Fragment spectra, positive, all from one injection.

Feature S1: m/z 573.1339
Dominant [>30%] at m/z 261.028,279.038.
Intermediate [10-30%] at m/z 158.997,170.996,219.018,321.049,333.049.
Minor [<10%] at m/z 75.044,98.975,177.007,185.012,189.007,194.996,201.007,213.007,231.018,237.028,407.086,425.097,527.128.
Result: Tentative formulas, best first: C22H31NaO14P+ (97% of fragment height); C17H35O17P2+ (97% of fragment height). RT = 0.3 min

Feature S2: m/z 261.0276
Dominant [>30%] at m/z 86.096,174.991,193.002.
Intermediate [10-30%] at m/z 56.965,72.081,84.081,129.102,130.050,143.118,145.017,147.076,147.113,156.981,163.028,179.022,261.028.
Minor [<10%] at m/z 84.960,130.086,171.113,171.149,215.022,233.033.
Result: By mass alone: 130.050 C5H8NO3+. RT = 0.4 min

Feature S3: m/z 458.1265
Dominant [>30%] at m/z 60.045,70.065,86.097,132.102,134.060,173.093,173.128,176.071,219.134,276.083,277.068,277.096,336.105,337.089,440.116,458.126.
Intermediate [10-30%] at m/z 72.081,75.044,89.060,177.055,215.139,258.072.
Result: Likely formula C17H25NO12 ([M+Na]+, ion C17H25NNaO12+). Another ion of the same compound would help confirm this. Confidence 0.92. RT = 0.6 min.
Fragment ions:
458.126 C17H25NNaO12+ (precursor)
440.116 C17H23NNaO11+ loss of H2O
337.089 C14H18NaO8+
336.105 C14H19NNaO7+
277.068 C12H14NaO6+
276.083 C11H16O8+•
258.072 C11H14O7+•
177.055 C10H9O3+
176.071 C10H10NO2+
134.060 C8H8NO+
132.102 C6H14NO2+
89.060 C4H9O2+
86.097 C5H12N+
75.044 C3H7O2+
72.081 C4H10N+
70.065 C4H8N+
60.045 C2H6NO+

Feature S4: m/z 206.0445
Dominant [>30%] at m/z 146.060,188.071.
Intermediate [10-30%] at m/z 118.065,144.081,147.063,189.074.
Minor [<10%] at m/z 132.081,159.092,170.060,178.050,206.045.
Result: Best ion formula, uncertain: C10H8NO4+. Much of the strong signal is not assigned to this ion. RT = 0.8 min

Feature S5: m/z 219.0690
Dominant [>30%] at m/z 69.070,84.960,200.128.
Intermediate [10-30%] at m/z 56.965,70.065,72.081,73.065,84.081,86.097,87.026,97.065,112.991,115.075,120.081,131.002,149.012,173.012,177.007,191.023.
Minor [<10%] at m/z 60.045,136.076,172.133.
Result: Mass differences fit C5H8O4 to 87.026. By mass alone: 115.075 C6H11O2+, 97.065 C6H9O+, 73.065 C4H9O+, 69.070 C5H9+. RT = 1.1 min

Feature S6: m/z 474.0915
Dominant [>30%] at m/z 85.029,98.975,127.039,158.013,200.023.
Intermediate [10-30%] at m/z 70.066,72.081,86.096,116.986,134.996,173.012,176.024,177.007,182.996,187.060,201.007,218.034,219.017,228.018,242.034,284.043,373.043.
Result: By mass alone: 127.039 C6H7O3+, 86.096 C5H12N+, 85.029 C4H5O2+, 72.081 C4H10N+, 70.066 C4H8N+. RT = 1.2 min

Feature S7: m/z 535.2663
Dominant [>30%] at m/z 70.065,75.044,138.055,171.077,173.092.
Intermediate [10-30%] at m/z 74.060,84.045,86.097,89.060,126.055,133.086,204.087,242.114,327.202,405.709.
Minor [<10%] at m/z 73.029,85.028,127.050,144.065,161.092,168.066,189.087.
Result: By mass alone: 173.092 C7H13N2O3+, 171.077 C7H11N2O3+, 168.066 C8H10NO3+, 144.065 C6H10NO3+, 138.055 C7H8NO2+, 127.050 C5H7N2O2+, 126.055 C6H8NO2+, 89.060 C4H9O2+, 86.097 C5H12N+, 85.028 C4H5O2+, 84.045 C4H6NO+, 75.044 C3H7O2+, 74.060 C3H8NO+, 70.065 C4H8N+. RT = 1.5 min

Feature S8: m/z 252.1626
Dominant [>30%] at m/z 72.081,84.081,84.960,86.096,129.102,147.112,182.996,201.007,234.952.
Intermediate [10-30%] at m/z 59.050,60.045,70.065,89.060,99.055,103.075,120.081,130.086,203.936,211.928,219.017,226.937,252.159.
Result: By mass alone: 103.075 C5H11O2+, 89.060 C4H9O2+, 86.096 C5H12N+, 72.081 C4H10N+, 60.045 C2H6NO+, 59.050 C3H7O+. RT = 1.8 min

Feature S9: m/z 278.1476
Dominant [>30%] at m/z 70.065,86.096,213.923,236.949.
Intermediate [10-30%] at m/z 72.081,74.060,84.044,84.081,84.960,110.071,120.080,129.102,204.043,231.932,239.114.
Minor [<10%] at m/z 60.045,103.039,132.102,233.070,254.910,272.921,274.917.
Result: Best ion formula, uncertain: C12H21N3NaO3+. Another ion of the same compound would help confirm this. Confidence 0.81. RT = 1.8 min.
Fragment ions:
132.102 C6H14NO2+
129.102 C6H13N2O+
120.080 C8H10N+
110.071 C5H8N3+
103.039 C4H7O3+
86.096 C5H12N+
84.081 C5H10N+
84.044 C4H6NO+
74.060 C3H8NO+
72.081 C4H10N+
70.065 C4H8N+
60.045 C2H6NO+

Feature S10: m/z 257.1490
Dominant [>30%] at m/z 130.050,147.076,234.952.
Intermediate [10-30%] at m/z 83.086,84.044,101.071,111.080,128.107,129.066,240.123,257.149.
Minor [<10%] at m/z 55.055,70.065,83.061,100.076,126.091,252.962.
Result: Likely formula C12H20N2O4 ([M+H]+, ion C12H21N2O4+). Class: Carboxylic acids and derivatives. Confidence 0.71. RT = 2.5 min.
Ranked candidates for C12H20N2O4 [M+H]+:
N(2)-[(2E)-3-methylhex-2-enoyl]-glutamine, CCCC(C)=CC(=O)NC(CCC(N)=O)C(=O)O 0.17
5-amino-2-(hept-2-enoylamino)-5-oxopentanoic acid, CCCCC=CC(=O)NC(CCC(N)=O)C(=O)O (in silico) 0.06
other 0.77
Fragment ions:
257.149 C12H21N2O4+ (precursor)
240.123 C12H18NO4+ loss of NH3
147.076 C5H11N2O3+
130.050 C5H8NO3+
129.066 C5H9N2O2+
128.107 C7H14NO+
126.091 C7H12NO+
111.080 C7H11O+
101.071 C4H9N2O+
100.076 C5H10NO+
84.044 C4H6NO+
83.086 C6H11+
83.061 C4H7N2+
70.065 C4H8N+
55.055 C4H7+

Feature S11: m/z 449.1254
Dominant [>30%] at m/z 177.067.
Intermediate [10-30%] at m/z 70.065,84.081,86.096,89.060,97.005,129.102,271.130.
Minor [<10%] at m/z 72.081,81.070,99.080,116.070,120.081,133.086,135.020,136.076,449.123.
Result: By mass alone: 129.102 C6H13N2O+, 120.081 C8H10N+, 116.070 C5H10NO2+, 89.060 C4H9O2+, 86.096 C5H12N+, 84.081 C5H10N+, 81.070 C6H9+, 72.081 C4H10N+, 70.065 C4H8N+. RT = 2.8 min

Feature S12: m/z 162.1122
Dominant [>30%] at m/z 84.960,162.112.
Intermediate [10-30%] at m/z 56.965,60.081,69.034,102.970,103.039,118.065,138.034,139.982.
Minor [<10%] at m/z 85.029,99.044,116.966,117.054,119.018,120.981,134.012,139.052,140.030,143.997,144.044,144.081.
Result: Best ion formula, uncertain: C7H16NO3+. Much of the strong signal is not assigned to this ion. RT = 2.9 min

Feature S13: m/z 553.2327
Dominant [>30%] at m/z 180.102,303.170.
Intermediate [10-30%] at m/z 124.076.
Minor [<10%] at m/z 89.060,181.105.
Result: By mass alone: 124.076 C7H10NO+, 89.060 C4H9O2+. RT = 3.3 min

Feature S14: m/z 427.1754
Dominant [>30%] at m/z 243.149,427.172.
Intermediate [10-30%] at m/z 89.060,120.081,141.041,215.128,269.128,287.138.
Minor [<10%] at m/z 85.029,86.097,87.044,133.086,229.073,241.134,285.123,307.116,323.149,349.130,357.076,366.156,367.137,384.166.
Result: By mass alone: 120.081 C8H10N+, 89.060 C4H9O2+, 87.044 C4H7O2+, 86.097 C5H12N+, 85.029 C4H5O2+. RT = 3.8 min

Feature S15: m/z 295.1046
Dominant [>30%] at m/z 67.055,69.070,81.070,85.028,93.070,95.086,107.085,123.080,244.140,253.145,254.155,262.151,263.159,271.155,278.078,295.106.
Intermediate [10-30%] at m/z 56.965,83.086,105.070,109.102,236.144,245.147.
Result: Best ion formula, uncertain: C15H16N2NaO3+. Another ion of the same compound would help confirm this. RT = 4.2 min

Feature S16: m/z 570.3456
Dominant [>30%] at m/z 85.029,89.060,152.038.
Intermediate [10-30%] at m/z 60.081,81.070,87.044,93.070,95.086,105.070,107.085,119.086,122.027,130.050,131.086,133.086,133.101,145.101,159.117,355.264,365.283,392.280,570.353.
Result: Tentative formulas, best first: C30H52NO7S+ (96% of fragment height). If right, neutral C30H51NO7S, [M+H]+. Under C30H52NO7S+: main product ions: 392.280 C23H38NO4+, 355.264 C24H35O2+, 159.117 C12H15+, 152.038 C4H10NO3S+, 145.101 C11H13+, 131.086 C10H11+, 130.050 C5H8NO3+, 122.027 C3H8NO2S+, 119.086 C9H11+, 107.085 C8H11+, 105.070 C8H9+, 95.086 C7H11+, 93.070 C7H9+, 87.044 C4H7O2+, 85.029 C4H5O2+, 81.070 C6H9+, 60.081 C3H10N+. RT = 4.3 min

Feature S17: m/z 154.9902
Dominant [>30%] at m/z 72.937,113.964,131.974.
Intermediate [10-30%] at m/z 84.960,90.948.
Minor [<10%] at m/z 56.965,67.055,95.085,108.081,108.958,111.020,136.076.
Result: Likely inorganic or metal-containing ion. Confidence 0.80. RT = 4.4 min

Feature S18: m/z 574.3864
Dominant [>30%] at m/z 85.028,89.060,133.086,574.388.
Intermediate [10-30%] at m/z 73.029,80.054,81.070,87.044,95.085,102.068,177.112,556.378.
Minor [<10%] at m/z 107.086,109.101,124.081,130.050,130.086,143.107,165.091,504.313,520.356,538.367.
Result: Tentative formulas, best first: C30H57NO7P+ (88% of fragment height). If right, neutral C30H56NO7P, [M+H]+. Under C30H57NO7P+: main product ions: 556.378 C30H55NO6P+, 538.367 C30H53NO5P+, 520.356 C30H51NO4P+, 165.091 C10H13O2+, 143.107 C8H15O2+, 130.086 C6H12NO2+, 130.050 C5H8NO3+, 109.101 C8H13+, 107.086 C8H11+, 95.085 C7H11+, 87.044 C4H7O2+, 85.028 C4H5O2+, 81.070 C6H9+, 73.029 C3H5O2+. RT = 4.4 min

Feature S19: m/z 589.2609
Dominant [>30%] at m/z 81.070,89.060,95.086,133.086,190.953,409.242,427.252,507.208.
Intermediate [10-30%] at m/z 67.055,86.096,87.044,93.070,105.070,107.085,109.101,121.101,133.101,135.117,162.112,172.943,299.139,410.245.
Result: By mass alone: 162.112 C7H16NO3+, 135.117 C10H15+, 121.101 C9H13+, 109.101 C8H13+, 107.085 C8H11+, 105.070 C8H9+, 95.086 C7H11+, 93.070 C7H9+, 89.060 C4H9O2+, 87.044 C4H7O2+, 86.096 C5H12N+, 81.070 C6H9+, 67.055 C5H7+. RT = 5.1 min

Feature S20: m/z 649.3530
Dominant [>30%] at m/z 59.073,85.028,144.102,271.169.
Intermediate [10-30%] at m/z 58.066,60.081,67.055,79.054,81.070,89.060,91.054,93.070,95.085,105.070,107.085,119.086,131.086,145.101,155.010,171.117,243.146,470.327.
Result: Tentative formulas, best first: C30H53N2O13+ (95% of fragment height). By mass alone: 171.117 C13H15+, 145.101 C11H13+, 144.102 C7H14NO2+, 131.086 C10H11+, 119.086 C9H11+, 107.085 C8H11+, 105.070 C8H9+, 95.085 C7H11+, 93.070 C7H9+, 91.054 C7H7+, 89.060 C4H9O2+, 85.028 C4H5O2+, 81.070 C6H9+, 79.054 C6H7+, 67.055 C5H7+, 60.081 C3H10N+, 58.066 C3H8N+. RT = 5.6 min

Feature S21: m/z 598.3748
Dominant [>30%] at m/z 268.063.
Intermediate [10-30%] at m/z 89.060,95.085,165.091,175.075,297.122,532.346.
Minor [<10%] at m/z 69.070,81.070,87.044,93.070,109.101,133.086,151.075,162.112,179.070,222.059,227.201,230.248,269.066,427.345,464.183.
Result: By mass alone: 162.112 C7H16NO3+, 109.101 C8H13+, 95.085 C7H11+, 93.070 C7H9+, 89.060 C4H9O2+, 87.044 C4H7O2+, 81.070 C6H9+, 69.070 C5H9+. RT = 5.6 min

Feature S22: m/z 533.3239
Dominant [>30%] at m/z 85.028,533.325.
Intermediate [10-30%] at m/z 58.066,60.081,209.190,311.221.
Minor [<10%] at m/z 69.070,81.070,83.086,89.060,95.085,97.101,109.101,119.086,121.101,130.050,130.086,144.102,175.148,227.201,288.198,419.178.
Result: Best ion formula, uncertain: C26H49N2O7S+. Confidence 0.71. RT = 5.7 min.
Fragment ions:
533.325 C26H49N2O7S+ (precursor)
311.221 C18H31O4+
288.198 C15H30NO2S+
227.201 C14H27O2+
209.190 C14H25O+
175.148 C13H19+
144.102 C7H14NO2+
130.086 C6H12NO2+
130.050 C5H8NO3+
121.101 C9H13+
119.086 C9H11+
109.101 C8H13+
97.101 C7H13+
95.085 C7H11+
85.028 C4H5O2+
83.086 C6H11+
81.070 C6H9+
69.070 C5H9+
60.081 C3H10N+
58.066 C3H8N+

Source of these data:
Organism: Homo sapiens
Mass spectrometer: Q Exactive
Study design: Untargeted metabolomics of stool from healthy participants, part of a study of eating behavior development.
Material: stool
Method: C18 RP-UHPLC, Q Exactive, positive mode
Extract: ethanol-water (9:1)
Clinical group: healthy
Study: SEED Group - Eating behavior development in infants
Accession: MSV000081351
